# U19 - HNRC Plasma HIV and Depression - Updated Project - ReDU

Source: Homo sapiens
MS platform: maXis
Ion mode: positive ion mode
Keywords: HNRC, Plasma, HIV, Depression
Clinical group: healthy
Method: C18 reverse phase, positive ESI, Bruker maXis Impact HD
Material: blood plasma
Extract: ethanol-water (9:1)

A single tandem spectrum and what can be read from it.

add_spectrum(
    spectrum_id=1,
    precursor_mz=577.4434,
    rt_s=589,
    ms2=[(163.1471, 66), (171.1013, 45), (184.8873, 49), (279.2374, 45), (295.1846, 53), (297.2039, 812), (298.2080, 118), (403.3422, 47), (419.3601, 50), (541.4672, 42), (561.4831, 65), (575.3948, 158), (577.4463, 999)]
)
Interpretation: Tentative composition C35H61O6+. A better scan would help confirm this.
